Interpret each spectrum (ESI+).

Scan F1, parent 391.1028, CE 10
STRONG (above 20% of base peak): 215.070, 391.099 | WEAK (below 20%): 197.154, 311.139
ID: Neutral losses: C6H8O6 to 215.070. Formula candidates: C19H19O9+ (58% of fragment height). The first would be C19H18O9 as [M+H]+. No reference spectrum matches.

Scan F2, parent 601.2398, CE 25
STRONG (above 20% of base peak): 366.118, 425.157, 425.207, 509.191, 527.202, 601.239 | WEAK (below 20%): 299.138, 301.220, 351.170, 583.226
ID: Tentatively CCOC(=O)C(CCc1ccccc1)NC1CCc2ccccc2N(CC(=O)OC2OC(C(=O)O)C(O)C(O)C2O)C1=O or a related isomer (C30H36N2O11, [M+H]+). This scan alone may not settle the call. Confidence 0.50.
Peak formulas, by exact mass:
- 351.170 C21H23N2O3+
- 366.118 C17H20NO8+
- 425.157 C19H25N2O9+
- 425.207 C24H29N2O5+
- 509.191 C27H29N2O8+ loss of C3H8O3
- 527.202 C27H31N2O9+ loss of C3H6O2
- 601.239 C30H37N2O11+ (precursor)
Chance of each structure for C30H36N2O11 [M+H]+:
- CCOC(=O)C(CCc1ccccc1)NC1CCc2ccccc2N(CC(=O)OC2OC(C(=O)O)C(O)C(O)C2O)C1=O: 0.50
- CCOC(=O)C(CCc1ccccc1)NC1CCc2ccccc2N(CC(=O)OC2OC(O)C(O)C(O)C2C(=O)O)C1=O: 0.04
- something else: 0.46

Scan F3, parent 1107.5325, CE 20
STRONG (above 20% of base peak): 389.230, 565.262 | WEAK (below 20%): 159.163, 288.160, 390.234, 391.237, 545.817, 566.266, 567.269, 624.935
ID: Best ion formula, uncertain: C54H84NaO22+. This scan alone may not settle the call. Much of the strong signal is not assigned to this ion.

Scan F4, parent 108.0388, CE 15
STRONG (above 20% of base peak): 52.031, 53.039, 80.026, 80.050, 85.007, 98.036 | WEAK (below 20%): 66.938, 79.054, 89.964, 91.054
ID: No formula scored well. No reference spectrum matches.

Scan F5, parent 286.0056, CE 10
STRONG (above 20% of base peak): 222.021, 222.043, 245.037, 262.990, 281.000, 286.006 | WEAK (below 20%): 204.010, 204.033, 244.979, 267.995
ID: Reads as metal adduct ion. Confidence 0.52.

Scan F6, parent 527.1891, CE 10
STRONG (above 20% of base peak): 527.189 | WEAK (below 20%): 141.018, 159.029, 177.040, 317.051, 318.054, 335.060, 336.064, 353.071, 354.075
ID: Best ion formula, uncertain: C26H32NaO10+. Another ion of the same compound would help confirm this.

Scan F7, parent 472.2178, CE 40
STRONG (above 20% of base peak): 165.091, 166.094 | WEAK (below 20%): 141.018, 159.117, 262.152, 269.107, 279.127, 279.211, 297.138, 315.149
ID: Ion C22H34NO10+, likely [M+NH4]+ of C22H30O10; structure open. Another ion of the same compound would help confirm this. Confidence 0.80.
Peak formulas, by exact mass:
- 141.018 C6H5O4+
- 159.117 C12H15+
- 165.091 C10H13O2+
- 279.211 C21H27+

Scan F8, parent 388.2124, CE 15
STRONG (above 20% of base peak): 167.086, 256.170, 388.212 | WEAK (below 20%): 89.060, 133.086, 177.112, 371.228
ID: Ion formula C22H30NO5+; adduct and structure open. This scan alone may not settle the call. Confidence 0.96.
Peak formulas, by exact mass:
- 167.086 C13H11+
- 256.170 C17H22NO+
- 388.212 C22H30NO5+ (precursor)

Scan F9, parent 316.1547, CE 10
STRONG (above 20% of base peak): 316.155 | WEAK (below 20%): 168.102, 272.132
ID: Ion C18H22NO4+, likely [M+H]+ of C18H21NO4; structure open. This scan alone may not settle the call. Confidence 0.92.
Peak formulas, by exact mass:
- 168.102 C9H14NO2+
- 316.155 C18H22NO4+ (precursor)
Chance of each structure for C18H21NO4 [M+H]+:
- CN1C2CCC1C(C(=O)O)C(OC(=O)C=Cc1ccccc1)C2: 0.40
- COC(=O)C1C2CCC(CC1OC(=O)C=Cc1ccccc1)N2 (in silico): 0.03
- something else: 0.57

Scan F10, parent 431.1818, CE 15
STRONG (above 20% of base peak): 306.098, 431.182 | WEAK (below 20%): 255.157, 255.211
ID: Ion C22H27N2O7+, likely [M+H]+ of C22H26N2O7; structure open. This scan alone may not settle the call. Confidence 0.70.
Peak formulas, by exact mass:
- 306.098 C15H16NO6+
- 431.182 C22H27N2O7+ (precursor)

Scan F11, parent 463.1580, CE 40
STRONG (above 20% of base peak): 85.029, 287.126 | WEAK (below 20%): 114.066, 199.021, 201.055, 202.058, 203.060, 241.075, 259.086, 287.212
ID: Ion C21H28NaO10+, likely [M+Na]+ of C21H28O10; structure open. Confidence 0.90.
Peak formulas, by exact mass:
- 85.029 C4H5O2+
- 199.021 C6H8NaO6+
- 201.055 C12H9O3+
- 287.126 C15H20NaO4+

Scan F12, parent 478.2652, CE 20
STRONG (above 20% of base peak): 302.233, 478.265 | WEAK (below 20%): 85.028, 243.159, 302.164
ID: Best ion formula, uncertain: C22H40NO10+. This scan alone may not settle the call. Confidence 0.75.
Peak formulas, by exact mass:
- 243.159 C13H23O4+
- 302.233 C16H32NO4+
- 478.265 C22H40NO10+ (precursor)

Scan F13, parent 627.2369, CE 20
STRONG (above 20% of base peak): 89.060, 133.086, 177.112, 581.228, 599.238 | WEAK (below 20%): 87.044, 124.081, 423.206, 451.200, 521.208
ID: Small ions: 133.086 C6H13O3+, 89.060 C4H9O2+, 87.044 C4H7O2+. Often a marker: 133.086 (polyethylene glycol unit), 89.060 (polyethylene glycol unit); isomers are possible. No formula scored well. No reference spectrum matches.

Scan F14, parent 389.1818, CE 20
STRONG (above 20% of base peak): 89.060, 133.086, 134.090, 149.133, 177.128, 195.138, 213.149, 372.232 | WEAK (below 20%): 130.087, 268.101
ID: Best ion formula, uncertain: C18H29O9+. Another ion of the same compound would help confirm this. Confidence 0.64.
Peak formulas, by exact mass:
- 89.060 C4H9O2+
- 133.086 C6H13O3+
- 149.133 C11H17+
- 177.128 C12H17O+
- 195.138 C12H19O2+
- 213.149 C12H21O3+

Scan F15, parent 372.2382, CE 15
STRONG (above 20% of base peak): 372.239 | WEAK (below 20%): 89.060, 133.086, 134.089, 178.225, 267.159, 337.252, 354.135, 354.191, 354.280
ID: Ion formula C19H34NO6+; adduct and structure open. This scan alone may not settle the call.

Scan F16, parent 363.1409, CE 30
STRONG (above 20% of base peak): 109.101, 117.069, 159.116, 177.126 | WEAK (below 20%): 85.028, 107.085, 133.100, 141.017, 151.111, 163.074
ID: Small ions: 85.028 C4H5O2+. No formula scored well. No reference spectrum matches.

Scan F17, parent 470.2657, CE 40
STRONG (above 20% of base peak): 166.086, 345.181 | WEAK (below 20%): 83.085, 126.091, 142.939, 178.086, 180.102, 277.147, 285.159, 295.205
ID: Small ions: 126.091 C7H12NO+, 83.085 C6H11+. Formula candidates: C26H36N3O5+ (68% of fragment height). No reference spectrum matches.

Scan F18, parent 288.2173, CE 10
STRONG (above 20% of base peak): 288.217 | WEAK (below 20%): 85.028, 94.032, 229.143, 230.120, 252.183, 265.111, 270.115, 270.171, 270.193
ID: Best ion formula, uncertain: C15H30NO4+.

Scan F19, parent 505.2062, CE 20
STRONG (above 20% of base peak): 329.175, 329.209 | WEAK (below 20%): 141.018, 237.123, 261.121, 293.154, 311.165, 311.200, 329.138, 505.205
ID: Ion C26H33O10+, likely [M+H]+ of C26H32O10; structure open. Confidence 0.76.
Peak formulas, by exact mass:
- 141.018 C6H5O4+
- 293.154 C20H21O2+
- 311.165 C20H23O3+
- 311.200 C21H27O2+
- 329.138 C19H21O5+
- 329.175 C20H25O4+
- 505.205 C26H33O10+ (precursor)

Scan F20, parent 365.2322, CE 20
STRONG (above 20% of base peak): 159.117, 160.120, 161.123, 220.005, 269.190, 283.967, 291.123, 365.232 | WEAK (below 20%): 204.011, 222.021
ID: Best ion formula, uncertain: C21H33O5+. Confidence 0.79.
Peak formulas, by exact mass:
- 159.117 C12H15+
- 269.190 C19H25O+ loss of C2H8O4
- 365.232 C21H33O5+ (precursor)

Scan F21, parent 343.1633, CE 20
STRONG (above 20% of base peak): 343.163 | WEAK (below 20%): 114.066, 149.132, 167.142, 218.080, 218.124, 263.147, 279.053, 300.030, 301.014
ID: No formula scored well. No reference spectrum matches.

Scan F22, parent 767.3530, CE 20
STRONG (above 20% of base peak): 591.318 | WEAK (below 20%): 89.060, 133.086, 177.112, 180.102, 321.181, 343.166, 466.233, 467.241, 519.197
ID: Small ions: 133.086 C6H13O3+, 89.060 C4H9O2+. Often a marker: 133.086 (polyethylene glycol unit), 89.060 (polyethylene glycol unit); isomers are possible. No formula scored well. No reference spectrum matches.

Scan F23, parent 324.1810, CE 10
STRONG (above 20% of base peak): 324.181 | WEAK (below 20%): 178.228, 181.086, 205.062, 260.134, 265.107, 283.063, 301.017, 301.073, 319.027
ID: Best ion formula, uncertain: C17H26NO5+.

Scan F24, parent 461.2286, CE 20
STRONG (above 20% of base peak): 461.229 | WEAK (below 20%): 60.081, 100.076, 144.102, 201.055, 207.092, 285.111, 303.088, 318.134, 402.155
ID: Neutral losses: C3H9N to 402.155. Small ions: 144.102 C7H14NO2+. No formula scored well. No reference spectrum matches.

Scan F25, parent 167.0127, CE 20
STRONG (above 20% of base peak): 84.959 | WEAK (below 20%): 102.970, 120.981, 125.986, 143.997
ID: Reads as calcium adduct ion (CaC5H7N2O2+). Confidence 0.89.

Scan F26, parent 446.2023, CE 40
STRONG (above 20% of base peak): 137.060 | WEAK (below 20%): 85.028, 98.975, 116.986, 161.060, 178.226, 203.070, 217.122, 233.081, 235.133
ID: Ion C20H32NO10+, likely [M+NH4]+ of C20H28O10; structure open. Confidence 0.72.
Peak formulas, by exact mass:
- 85.028 C4H5O2+
- 137.060 C8H9O2+
- 161.060 C10H9O2+
- 217.122 C14H17O2+
- 233.081 C13H13O4+
- 235.133 C14H19O3+

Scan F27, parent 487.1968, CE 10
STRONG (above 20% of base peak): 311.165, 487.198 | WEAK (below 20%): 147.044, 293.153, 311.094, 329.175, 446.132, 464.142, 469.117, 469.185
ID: Best ion formula, uncertain: C26H31O9+. Confidence 0.84.
Peak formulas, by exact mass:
- 147.044 C9H7O2+
- 293.153 C20H21O2+
- 311.165 C20H23O3+
- 329.175 C20H25O4+
- 487.198 C26H31O9+ (precursor)

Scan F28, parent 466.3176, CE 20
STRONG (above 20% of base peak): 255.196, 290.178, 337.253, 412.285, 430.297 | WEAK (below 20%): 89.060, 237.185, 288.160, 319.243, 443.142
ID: Tentatively glycocholic acid, CC(CCC(=O)NCC(=O)O)C1CCC2C3C(O)CC4CC(O)CCC4(C)C3CC(O)C12C or a related isomer (C26H43NO6, [M+H]+). Confidence 0.52.
Peak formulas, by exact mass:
- 237.185 C15H25O2+
- 255.196 C15H27O3+
- 319.243 C24H31+
- 337.253 C24H33O+
- 412.285 C26H38NO3+ loss of 3 H2O
- 430.297 C26H40NO4+ loss of 2 H2O
Chance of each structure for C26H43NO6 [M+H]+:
- glycocholic acid, CC(CCC(=O)NCC(=O)O)C1CCC2C3C(O)CC4CC(O)CCC4(C)C3CC(O)C12C: 0.06
- CC(CCC(=O)NCC(=O)O)C1CCC2C3(O)CCC4CC(O)CCC4(C)C3CC(O)C12C: 0.06
- glycohyocholic acid, CC(CCC(=O)NCC(=O)O)C1CCC2C3C(O)C(O)C4CC(O)CCC4(C)C3CCC12C: 0.04
- something else: 0.84

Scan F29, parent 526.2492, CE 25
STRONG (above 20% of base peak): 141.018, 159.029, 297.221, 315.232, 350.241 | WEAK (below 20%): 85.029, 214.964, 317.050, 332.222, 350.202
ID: Small ions: 159.029 C6H7O5+, 141.018 C6H5O4+, 85.029 C4H5O2+. No formula scored well. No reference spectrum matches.

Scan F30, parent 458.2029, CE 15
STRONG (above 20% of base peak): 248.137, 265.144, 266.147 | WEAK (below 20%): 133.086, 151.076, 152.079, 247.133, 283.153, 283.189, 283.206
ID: Ion formula C21H32NO10+; adduct and structure open. Another ion of the same compound would help confirm this. Much of the strong signal is not assigned to this ion.

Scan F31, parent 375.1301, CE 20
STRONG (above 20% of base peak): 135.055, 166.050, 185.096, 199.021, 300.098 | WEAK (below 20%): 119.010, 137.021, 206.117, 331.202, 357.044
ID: Neutral losses: C2H5NO2 to 300.098. Small ions: 166.050 C8H8NO3+. Formula candidates: C17H19N4O6+ (66% of fragment height). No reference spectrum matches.

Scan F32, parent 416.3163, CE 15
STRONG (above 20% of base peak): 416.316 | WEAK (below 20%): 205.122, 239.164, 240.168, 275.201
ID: Best ion formula, uncertain: C26H42NO3+. Confidence 0.85.
Peak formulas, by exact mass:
- 205.122 C13H17O2+
- 239.164 C14H23O3+
- 275.201 C18H27O2+
- 416.316 C26H42NO3+ (precursor)

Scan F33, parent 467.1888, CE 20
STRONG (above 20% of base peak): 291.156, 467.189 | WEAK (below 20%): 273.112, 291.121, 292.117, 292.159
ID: Best ion formula, uncertain: C21H32NaO10+. Confidence 0.69.
Peak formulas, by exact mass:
- 291.121 C14H20NaO5+
- 291.156 C15H24NaO4+
- 467.189 C21H32NaO10+ (precursor)

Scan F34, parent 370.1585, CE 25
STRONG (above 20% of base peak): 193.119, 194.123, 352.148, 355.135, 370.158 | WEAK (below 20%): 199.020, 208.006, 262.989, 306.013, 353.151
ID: Neutral losses: H2O to 352.148. Formula candidates: C14H25N3NaO7+ (38% of fragment height). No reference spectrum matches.

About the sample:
Study organism: Homo sapiens
Dataset: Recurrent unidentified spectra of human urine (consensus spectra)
